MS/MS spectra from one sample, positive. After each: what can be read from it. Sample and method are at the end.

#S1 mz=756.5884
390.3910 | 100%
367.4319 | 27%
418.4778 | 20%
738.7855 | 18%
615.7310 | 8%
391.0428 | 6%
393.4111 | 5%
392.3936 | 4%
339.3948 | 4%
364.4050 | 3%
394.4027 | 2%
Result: The ion is C43H83NO7P+. A better scan would help confirm this. Some main peaks are unassigned, so the spectrum may be mixed. Eluted at 61.2 min.

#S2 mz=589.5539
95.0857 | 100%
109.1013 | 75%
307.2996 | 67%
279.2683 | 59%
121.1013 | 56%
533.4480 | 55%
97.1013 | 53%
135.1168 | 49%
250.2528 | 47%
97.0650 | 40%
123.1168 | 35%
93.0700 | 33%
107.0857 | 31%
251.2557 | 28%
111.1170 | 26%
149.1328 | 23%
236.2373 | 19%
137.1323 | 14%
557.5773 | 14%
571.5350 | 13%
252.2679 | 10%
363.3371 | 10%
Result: Ion C39H73O3+, likely [M+H]+ of C39H72O3; structure open. Eluted at 61.1 min.
Peak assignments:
  93.0700 C7H9+
  95.0857 C7H11+
  97.0650 C6H9O+
  97.1013 C7H13+
  107.0857 C8H11+
  109.1013 C8H13+
  111.1170 C8H15+
  121.1013 C9H13+
  123.1168 C9H15+
  135.1168 C10H15+
  137.1323 C10H17+
  149.1328 C11H17+
  279.2683 C19H35O+
  307.2996 C21H39O+

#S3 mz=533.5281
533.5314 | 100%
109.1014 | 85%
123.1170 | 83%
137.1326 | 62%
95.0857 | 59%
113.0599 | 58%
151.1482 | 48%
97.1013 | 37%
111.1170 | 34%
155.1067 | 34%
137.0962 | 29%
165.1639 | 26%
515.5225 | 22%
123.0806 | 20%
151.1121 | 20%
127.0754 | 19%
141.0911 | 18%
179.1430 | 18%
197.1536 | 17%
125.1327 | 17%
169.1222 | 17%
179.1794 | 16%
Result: Ion C36H69O2+, likely [M+H]+ of C36H68O2; structure open. Eluted at 61.7 min.
Peak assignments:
  95.0857 C7H11+
  97.1013 C7H13+
  109.1014 C8H13+
  111.1170 C8H15+
  113.0599 C6H9O2+
  123.0806 C8H11O+
  123.1170 C9H15+
  125.1327 C9H17+
  127.0754 C7H11O2+
  137.0962 C9H13O+
  137.1326 C10H17+
  141.0911 C8H13O2+
  151.1121 C10H15O+
  151.1482 C11H19+
  155.1067 C9H15O2+
  165.1639 C12H21+
  169.1222 C10H17O2+
  179.1430 C12H19O+
  179.1794 C13H23+
  197.1536 C12H21O2+
  533.5314 precursor

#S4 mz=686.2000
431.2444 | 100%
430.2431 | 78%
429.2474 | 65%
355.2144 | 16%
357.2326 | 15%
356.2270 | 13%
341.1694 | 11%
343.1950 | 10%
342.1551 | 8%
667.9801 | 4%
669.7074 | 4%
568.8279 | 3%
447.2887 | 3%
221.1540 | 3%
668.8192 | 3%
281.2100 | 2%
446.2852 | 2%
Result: Reads as siloxane background ion. A better scan would help confirm this. Eluted at 61.7 min.

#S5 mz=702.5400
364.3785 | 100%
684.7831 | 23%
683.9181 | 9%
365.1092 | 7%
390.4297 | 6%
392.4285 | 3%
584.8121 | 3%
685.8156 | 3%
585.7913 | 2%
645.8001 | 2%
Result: Best ion formula, uncertain: C39H77NO7P+. A better scan would help confirm this. Some main peaks are unassigned, so the spectrum may be mixed. Eluted at 61.8 min.

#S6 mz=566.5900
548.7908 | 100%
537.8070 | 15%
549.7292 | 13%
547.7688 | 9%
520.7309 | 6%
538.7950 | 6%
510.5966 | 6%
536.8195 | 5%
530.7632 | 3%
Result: Reads as inorganic or metal-containing ion. Eluted at 62.0 min.

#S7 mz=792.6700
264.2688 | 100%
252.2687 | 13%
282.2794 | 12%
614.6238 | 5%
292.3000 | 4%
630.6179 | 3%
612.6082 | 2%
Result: Likely the lipid HexCer 42:2;O2 (C48H91NO8, [M+H-H2O]+). Eluted at 61.9 min.
Peak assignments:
  252.2687 C17H34N+
  264.2688 C18H34N+
  282.2794 C18H36NO+
  614.6238 C42H80NO+ loss of C6H10O6

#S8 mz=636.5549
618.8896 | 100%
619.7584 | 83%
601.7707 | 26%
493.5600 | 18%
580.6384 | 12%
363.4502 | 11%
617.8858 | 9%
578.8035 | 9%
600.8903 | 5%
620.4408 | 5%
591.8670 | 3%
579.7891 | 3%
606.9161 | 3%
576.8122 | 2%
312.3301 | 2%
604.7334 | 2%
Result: Best ion formula, uncertain: C39H74NO5+. A better scan would help confirm this. Eluted at 61.7 min.

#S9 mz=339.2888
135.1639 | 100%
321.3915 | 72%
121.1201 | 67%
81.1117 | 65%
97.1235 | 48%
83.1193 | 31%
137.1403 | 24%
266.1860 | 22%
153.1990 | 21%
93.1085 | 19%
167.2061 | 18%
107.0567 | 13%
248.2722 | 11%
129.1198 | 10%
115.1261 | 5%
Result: The ion is C21H39O3+. A better scan would help confirm this. Some main peaks are unassigned, so the spectrum may be mixed. Eluted at 61.9 min.

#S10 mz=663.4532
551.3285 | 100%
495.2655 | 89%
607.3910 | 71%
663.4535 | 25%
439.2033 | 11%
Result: Likely Tris(2,4-di-tert-butylphenyl)phosphate, CC(C)(C)c1ccc(OP(=O)(Oc2ccc(C(C)(C)C)cc2C(C)(C)C)Oc2ccc(C(C)(C)C)cc2C(C)(C)C)c(C(C)(C)C)c1 (C42H63O4P, [M+H]+). Eluted at 61.2 min.
Candidates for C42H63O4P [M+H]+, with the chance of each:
  Tris(2,4-di-tert-butylphenyl)phosphate, CC(C)(C)c1ccc(OP(=O)(Oc2ccc(C(C)(C)C)cc2C(C)(C)C)Oc2ccc(C(C)(C)C)cc2C(C)(C)C)c(C(C)(C)C)c1 (0.80)
  tris(3,5-ditert-butylphenyl) phosphate, CC(C)(C)c1cc(OP(=O)(Oc2cc(C(C)(C)C)cc(C(C)(C)C)c2)Oc2cc(C(C)(C)C)cc(C(C)(C)C)c2)cc(C(C)(C)C)c1 (0.04)
  not listed (0.16)
Peak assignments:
  439.2033 C26H32O4P+
  495.2655 C30H40O4P+ loss of C12H24
  551.3285 C34H48O4P+ loss of C8H16
  607.3910 C38H56O4P+ loss of C4H8
  663.4535 precursor

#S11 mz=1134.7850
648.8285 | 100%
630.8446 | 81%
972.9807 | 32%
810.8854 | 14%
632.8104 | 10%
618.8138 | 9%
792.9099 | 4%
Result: The ion is C60H112NO18+. A better scan would help confirm this. Eluted at 61.8 min.

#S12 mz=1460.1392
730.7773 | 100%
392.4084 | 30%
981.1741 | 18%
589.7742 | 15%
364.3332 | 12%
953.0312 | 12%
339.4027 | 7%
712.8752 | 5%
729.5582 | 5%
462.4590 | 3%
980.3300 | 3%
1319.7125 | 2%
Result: Best ion formula, uncertain: C82H161N2O14P2+. This ion alone may not settle the call. Some main peaks are unassigned, so the spectrum may be mixed. Eluted at 61.2 min.

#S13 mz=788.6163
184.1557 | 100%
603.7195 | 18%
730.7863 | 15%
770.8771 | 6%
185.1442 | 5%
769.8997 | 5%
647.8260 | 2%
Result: Best ion formula, uncertain: C44H87NO8P+. Some main peaks are unassigned, so the spectrum may be mixed. Eluted at 61.3 min.

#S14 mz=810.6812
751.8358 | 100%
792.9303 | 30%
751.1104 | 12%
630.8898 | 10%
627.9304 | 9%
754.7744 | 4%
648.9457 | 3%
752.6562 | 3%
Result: Best ion formula, uncertain: C48H92NO8+. Some main peaks are unassigned, so the spectrum may be mixed. Eluted at 61.9 min.

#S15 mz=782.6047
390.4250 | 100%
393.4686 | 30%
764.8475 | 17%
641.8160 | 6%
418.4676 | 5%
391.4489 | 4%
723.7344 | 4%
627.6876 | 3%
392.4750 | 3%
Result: Best ion formula, uncertain: C45H85NO7P+. A better scan would help confirm this. Eluted at 61.7 min.

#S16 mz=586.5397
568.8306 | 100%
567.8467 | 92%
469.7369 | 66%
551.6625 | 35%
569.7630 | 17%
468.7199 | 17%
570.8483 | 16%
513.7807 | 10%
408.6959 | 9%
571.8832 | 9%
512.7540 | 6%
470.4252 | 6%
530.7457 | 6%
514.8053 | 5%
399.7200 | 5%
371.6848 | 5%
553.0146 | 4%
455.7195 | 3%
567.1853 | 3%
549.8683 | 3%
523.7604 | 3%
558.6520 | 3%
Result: Best ion formula, uncertain: C35H72NO5+. Some main peaks are unassigned, so the spectrum may be mixed. Eluted at 61.6 min.

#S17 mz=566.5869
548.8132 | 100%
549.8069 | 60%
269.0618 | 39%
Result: The ion is C37H76NO2+. A better scan would help confirm this. Eluted at 61.2 min.

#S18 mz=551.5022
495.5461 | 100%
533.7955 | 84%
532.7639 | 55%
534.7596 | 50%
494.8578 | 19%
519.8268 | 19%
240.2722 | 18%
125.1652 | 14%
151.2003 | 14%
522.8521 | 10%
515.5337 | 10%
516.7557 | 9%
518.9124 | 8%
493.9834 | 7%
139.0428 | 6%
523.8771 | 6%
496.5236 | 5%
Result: Reads as inorganic or metal-containing ion. Eluted at 61.6 min.

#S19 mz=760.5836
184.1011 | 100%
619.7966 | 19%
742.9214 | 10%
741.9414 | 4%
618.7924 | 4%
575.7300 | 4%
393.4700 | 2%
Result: Best ion formula, uncertain: C42H83NO8P+. A better scan would help confirm this. Eluted at 61.9 min.

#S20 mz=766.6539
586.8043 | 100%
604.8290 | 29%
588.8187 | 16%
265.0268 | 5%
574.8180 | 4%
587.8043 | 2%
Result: The ion is C46H88NO7+. A better scan would help confirm this. Some main peaks are unassigned, so the spectrum may be mixed. Eluted at 62.0 min.

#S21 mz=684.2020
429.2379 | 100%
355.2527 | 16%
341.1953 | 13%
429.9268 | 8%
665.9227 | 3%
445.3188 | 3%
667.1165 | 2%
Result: Reads as siloxane background ion. A better scan would help confirm this. Eluted at 61.6 min.

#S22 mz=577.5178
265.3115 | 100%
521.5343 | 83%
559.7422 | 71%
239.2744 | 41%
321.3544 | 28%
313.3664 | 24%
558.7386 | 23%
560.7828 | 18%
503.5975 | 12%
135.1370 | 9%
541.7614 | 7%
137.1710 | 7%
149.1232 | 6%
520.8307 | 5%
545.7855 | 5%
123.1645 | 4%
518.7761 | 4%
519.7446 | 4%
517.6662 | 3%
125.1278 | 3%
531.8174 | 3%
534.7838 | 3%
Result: The ion is C37H69O4+. A better scan would help confirm this. Eluted at 61.8 min.

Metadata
Organism or sample type: Homo sapiens
Instrument: LTQ Orbitrap Velos
Method: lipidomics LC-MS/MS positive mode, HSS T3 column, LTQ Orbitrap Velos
Treatment: icMERS-CoV infection
Time: 12 h
Material: primary human airway epithelial cells
Data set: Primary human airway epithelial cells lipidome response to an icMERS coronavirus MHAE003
